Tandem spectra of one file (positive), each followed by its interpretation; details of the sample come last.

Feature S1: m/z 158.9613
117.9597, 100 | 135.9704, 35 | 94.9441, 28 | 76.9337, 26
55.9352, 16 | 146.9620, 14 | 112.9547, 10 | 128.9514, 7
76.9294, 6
Likely inorganic or metal-containing ion. Retention time: 8.0 min.

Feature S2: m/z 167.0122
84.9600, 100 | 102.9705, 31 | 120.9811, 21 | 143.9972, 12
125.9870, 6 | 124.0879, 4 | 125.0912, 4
Likely inorganic or metal-containing ion. Retention time: 4.2 min.

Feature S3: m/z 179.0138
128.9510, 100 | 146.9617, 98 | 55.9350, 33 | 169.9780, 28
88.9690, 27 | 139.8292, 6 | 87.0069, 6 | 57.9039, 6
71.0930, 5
Likely inorganic or metal-containing ion. Retention time: 1.1 min.

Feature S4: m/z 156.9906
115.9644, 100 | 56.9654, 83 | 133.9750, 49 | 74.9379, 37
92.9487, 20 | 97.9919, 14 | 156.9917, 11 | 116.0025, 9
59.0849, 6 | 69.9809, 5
Likely inorganic or metal-containing ion. Retention time: 0.2 min.

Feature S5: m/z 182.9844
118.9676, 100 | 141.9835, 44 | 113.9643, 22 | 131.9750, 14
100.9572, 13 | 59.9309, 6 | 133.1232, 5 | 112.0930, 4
Likely inorganic or metal-containing ion. Retention time: 5.2 min.

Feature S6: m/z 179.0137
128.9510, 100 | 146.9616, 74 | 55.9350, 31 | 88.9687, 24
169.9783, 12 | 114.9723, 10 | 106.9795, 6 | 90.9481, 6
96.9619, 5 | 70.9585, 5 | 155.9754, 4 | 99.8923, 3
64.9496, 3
Likely inorganic or metal-containing ion. Retention time: 8.3 min.

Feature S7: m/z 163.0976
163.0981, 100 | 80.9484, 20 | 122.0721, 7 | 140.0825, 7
Tentative composition C8H11N4+. This scan alone may not settle the call. Retention time: 6.0 min.

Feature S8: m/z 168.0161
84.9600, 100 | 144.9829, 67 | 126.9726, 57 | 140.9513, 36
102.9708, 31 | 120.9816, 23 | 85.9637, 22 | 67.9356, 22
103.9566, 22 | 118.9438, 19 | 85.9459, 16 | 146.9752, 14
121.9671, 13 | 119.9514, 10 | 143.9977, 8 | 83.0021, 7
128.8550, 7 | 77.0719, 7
Likely inorganic or metal-containing ion. Retention time: 8.1 min.

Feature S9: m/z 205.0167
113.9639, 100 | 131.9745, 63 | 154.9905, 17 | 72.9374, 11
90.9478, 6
Likely inorganic or metal-containing ion. Retention time: 7.9 min.

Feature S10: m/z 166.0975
124.0872, 100 C6H10N3+ (C2H2O lost) | 166.0982, 31 C8H12N3O+ (precursor) | 125.0721, 15 C6H9N2O+ (C2H3N lost) | 102.0228, 14
120.0331, 10 C6H4N2O+• | 110.0868, 6 | 97.0790, 6 | 75.9376, 6
Likely formula C8H11N3O ([M+H]+, ion C8H12N3O+). This scan alone may not settle the call. Retention time: 0.2 min.

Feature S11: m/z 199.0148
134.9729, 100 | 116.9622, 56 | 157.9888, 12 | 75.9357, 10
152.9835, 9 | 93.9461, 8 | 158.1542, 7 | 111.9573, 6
Likely inorganic or metal-containing ion. Retention time: 0.3 min.

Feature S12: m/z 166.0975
124.0873, 100 C6H10N3+ (C2H2O lost) | 166.0993, 17 C8H12N3O+ (precursor) | 102.0224, 11 | 142.9675, 5
120.8719, 5 | 58.0000, 5 | 162.2022, 5 | 83.0610, 4 C4H7N2+ (C4H5NO lost)
59.9100, 4
Likely formula C8H11N3O ([M+H]+, ion C8H12N3O+). This scan alone may not settle the call. Retention time: 8.3 min.
Ranked candidates for C8H11N3O [M+H]+: 6% CC(=O)Nc1cc(C)cc(N)n1 (in silico); 3% CC(=O)Nc1ccc(C)c(N)n1 (in silico); 3% CC(=O)Nc1nc(N)ccc1C (in silico); 88% other

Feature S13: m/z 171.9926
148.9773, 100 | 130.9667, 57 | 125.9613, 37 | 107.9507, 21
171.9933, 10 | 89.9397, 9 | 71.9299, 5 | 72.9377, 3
Likely inorganic or metal-containing ion. Retention time: 8.2 min.

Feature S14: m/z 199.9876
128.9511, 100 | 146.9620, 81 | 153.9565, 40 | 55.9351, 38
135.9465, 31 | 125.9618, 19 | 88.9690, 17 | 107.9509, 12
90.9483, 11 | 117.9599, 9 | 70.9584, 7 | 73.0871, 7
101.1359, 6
Likely inorganic or metal-containing ion. Retention time: 1.5 min.

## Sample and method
MS platform: Q Exactive
Method: Q Exactive
Run type: blank
Study: ThermoFisher vial caps septum contaminants
Accession: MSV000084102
